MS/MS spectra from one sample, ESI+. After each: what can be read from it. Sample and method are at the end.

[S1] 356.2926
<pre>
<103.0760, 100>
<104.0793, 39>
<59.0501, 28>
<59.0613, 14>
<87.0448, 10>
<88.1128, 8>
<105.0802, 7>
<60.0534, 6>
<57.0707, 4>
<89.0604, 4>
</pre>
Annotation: Tentative composition C17H40NO6+. What was isolated is the M+2 isotope of that ion. Estimated probability 0.69. Observed at 119 s.

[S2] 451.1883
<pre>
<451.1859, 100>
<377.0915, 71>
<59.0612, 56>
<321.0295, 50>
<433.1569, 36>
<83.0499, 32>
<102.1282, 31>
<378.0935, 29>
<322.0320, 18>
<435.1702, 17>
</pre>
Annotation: Fragments with one fitting formula: 102.1282 C6H16N+, 59.0612 C2H7N2+. No formula scored well. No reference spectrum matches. Observed at 163 s.

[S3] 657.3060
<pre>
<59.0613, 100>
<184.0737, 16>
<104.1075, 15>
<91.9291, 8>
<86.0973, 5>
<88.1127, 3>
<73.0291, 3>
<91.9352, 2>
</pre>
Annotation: Fragments with one fitting formula: 104.1075 C5H14NO+, 59.0613 C2H7N2+. No formula scored well. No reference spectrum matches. Observed at 187 s.

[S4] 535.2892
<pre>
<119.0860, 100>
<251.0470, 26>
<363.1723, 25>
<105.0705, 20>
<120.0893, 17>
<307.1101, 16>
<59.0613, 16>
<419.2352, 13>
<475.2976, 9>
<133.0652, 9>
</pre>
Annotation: Ion C32H40NO6+, likely [M+NH4]+ of C32H36O6; structure open. What was isolated is the M+1 isotope of that ion. Estimated probability 0.71. Observed at 210 s.

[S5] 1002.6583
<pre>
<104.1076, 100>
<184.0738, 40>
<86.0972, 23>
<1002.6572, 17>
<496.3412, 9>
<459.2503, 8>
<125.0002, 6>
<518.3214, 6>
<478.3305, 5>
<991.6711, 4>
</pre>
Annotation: Fragments with one fitting formula: 104.1076 C5H14NO+, 86.0972 C5H12N+. No formula scored well. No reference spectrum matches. Observed at 231 s.

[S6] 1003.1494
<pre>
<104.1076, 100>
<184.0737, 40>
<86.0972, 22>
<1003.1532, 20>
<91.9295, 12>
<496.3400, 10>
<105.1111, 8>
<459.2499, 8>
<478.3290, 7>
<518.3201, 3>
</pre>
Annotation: Fragments with one fitting formula: 104.1076 C5H14NO+, 86.0972 C5H12N+. No formula scored well. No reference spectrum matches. Observed at 234 s.

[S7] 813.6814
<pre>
<146.1543, 100> = C8H20NO+
<91.9319, 45>
<86.0973, 10> = C5H12N+
<753.2866, 10>
<145.1083, 10>
<184.0739, 9> = C5H15NO4P+
<754.2968, 6>
<145.1340, 6> = C7H17N2O+
<224.9032, 6>
<783.0289, 6>
</pre>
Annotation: Ion C47H94N2O6P+, likely [M+H]+ of C47H93N2O6P; structure open. A better scan would help confirm this. Estimated probability 0.75. Observed at 262 s.

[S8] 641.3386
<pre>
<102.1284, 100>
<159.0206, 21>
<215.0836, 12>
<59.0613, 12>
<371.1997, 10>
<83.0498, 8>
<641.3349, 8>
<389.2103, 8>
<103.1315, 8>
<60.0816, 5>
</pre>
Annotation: Fragments with one fitting formula: 102.1284 C6H16N+, 60.0816 C3H10N+, 59.0613 C2H7N2+. No formula scored well. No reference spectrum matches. Observed at 275 s.

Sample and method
Instrument: Q-Exactive
Preparation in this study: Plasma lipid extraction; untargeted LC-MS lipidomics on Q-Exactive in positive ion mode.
Run type: pooled QC
Dataset: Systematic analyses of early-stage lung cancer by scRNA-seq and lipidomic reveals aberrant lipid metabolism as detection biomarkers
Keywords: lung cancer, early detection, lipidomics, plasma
